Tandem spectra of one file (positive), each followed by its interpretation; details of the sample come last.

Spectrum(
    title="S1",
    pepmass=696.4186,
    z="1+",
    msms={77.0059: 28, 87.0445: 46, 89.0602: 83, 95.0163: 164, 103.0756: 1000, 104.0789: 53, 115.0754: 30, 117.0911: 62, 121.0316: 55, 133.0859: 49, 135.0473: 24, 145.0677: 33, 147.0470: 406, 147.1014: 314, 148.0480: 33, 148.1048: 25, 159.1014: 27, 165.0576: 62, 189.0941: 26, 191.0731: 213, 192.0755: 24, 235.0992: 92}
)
Small ions: 103.0756 C5H11O2+, 89.0602 C4H9O2+. No formula scored well. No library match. Retention 3.2 min.

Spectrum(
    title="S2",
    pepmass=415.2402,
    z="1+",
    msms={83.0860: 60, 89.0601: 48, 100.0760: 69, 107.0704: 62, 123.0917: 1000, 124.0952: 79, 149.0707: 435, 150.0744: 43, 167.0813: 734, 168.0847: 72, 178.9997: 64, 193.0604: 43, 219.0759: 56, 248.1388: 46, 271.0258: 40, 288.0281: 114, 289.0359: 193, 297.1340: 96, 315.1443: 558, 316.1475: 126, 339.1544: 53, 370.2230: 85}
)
Small ions: 123.0917 C7H11N2+, 107.0704 C4H11O3+, 100.0760 C5H10NO+, 83.0860 C6H11+. Ranked ion formulas (unconfirmed): C19H32N6NaO3+, score 0.17. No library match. Retention 3.2 min.

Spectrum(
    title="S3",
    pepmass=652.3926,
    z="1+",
    msms={77.0063: 23, 87.0454: 45, 89.0602: (95, "C4H9O2+"), 95.0163: (221, "C2H7O2S+"), 103.0756: (1000, "C5H11O2+"), 104.0791: 63, 114.0929: 35, 115.0768: 28, 117.0911: (52, "C6H13O2+"), 121.0330: 66, 133.0859: (61, "C6H13O3+"), 135.0488: 33, 145.0695: 27, 147.0490: 514, 147.1013: (274, "C7H15O3+"), 148.0509: 41, 158.1195: 60, 159.1036: 30, 165.0576: 98, 179.0756: 25, 191.0731: 261, 235.0995: 118}
)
Tentative composition C28H62NO13S+. Retention 3.2 min.

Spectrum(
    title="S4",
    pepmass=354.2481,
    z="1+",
    msms={85.0653: (163, "C5H9O+"), 87.0445: (298, "C4H7O2+"), 89.0601: (232, "C4H9O2+"), 95.0163: 73, 100.0760: 120, 101.0601: 35, 103.0756: (1000, "C5H11O2+"), 104.0789: 68, 117.0913: 36, 129.0909: (229, "C7H13O2+"), 133.0859: (148, "C6H13O3+"), 144.1018: 92, 147.0469: 58, 147.1014: (309, "C7H15O3+"), 148.1047: 28, 173.1170: (97, "C9H17O3+"), 177.1123: 32, 191.1270: 23, 193.0967: 50, 206.1385: 34, 337.2217: 29, 354.2475: (120, "C16H36NO7+ precursor")}
)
Ion C16H36NO7+, likely [M+NH4]+ of C16H32O7; structure open. This scan alone may not settle the call. Retention 3.2 min.

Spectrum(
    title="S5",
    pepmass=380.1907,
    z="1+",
    msms={85.0652: (199, "C5H9O+"), 87.0445: (430, "C4H7O2+"), 89.0601: (238, "C4H9O2+"), 103.0756: (1000, "C5H11O2+"), 104.0789: 26, 111.0442: 22, 117.0911: (48, "C6H13O2+"), 129.0909: (169, "C7H13O2+"), 133.0858: (102, "C6H13O3+"), 147.1013: (176, "C7H15O3+"), 155.0700: 38, 173.0807: (152, "C8H13O4+"), 173.1167: 34, 217.1067: (93, "C10H17O5+")}
)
Ion C16H30NO9+, likely [M+NH4]+ of C16H26O9; structure open. This scan alone may not settle the call. Retention 3.2 min.
Structure candidates for C16H26O9 [M+NH4]+, most likely first: O=C(O)CCCCC(=O)OCCOCCOC(=O)CCCCC(=O)O, p=0.19; none of these, p=0.81

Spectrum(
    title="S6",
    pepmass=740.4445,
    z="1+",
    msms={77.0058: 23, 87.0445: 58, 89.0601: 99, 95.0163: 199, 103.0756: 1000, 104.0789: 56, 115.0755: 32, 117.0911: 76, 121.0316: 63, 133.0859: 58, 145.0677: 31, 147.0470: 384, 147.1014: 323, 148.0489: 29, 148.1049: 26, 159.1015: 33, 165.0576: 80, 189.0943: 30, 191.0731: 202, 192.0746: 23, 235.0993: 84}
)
Small ions: 103.0756 C5H11O2+, 89.0601 C4H9O2+, 87.0445 C4H7O2+. No formula scored well. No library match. Retention 3.2 min.

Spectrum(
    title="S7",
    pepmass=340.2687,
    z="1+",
    msms={83.0498: 32, 87.0445: (63, "C4H7O2+"), 89.0601: (479, "C4H9O2+"), 95.0164: 45, 97.0524: 30, 103.0756: (1000, "C5H11O2+"), 104.0788: 50, 111.0440: 35, 114.0915: 127, 123.0917: 96, 133.0858: (273, "C6H13O3+"), 147.0469: 54, 147.1014: (250, "C7H15O3+"), 149.0708: 156, 155.0698: 77, 158.1175: (122, "C8H16NO2+"), 171.0839: 45, 177.1118: (59, "C8H17O4+"), 193.0967: 92, 243.0705: 197, 301.0564: 29, 340.2686: (284, "C16H38NO6+ precursor")}
)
Ion C16H38NO6+, likely [M+NH4]+ of C16H34O6; structure open. Retention 3.3 min.
Structure candidates for C16H34O6 [M+NH4]+, most likely first: CCCCCOCCOCCOCCOCCOCCOC, p=0.14; CC(C)OCCOCCOCCOCCOCCOC(C)C, p=0.05; CCC(C)COCCOCCOCCOCCOCCOC, p=0.04; none of these, p=0.77

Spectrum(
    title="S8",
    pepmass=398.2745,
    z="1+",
    msms={85.0653: (198, "C5H9O+"), 87.0445: (374, "C4H7O2+"), 89.0602: (232, "C4H9O2+"), 103.0757: (1000, "C5H11O2+"), 104.0790: 62, 117.0912: (49, "C6H13O2+"), 129.0910: (284, "C7H13O2+"), 130.0943: 29, 133.0859: (145, "C6H13O3+"), 147.1014: (337, "C7H15O3+"), 148.1049: 31, 173.1170: (124, "C9H17O3+"), 177.1117: 32, 381.2474: 34, 398.2746: (180, "C18H40NO8+ precursor")}
)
[M+NH4]+ of C18H36O8; best candidate, uncertain: C=CCOCCOCCOCCOCCOCCOCCOCCOC. Likely class: Organooxygen compounds. Retention 3.3 min.
Structure candidates for C18H36O8 [M+NH4]+, most likely first: C=CCOCCOCCOCCOCCOCCOCCOCCOC, p=0.69; none of these, p=0.31

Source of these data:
Sample origin: Homo sapiens
Mass spectrometer: Q Exactive
Preparation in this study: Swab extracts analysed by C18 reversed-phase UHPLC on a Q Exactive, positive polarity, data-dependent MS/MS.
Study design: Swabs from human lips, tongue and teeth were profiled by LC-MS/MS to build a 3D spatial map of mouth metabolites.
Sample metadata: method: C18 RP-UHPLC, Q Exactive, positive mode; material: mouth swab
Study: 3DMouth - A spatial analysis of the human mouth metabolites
Keywords: Human, Swab, Mouth, Teeth
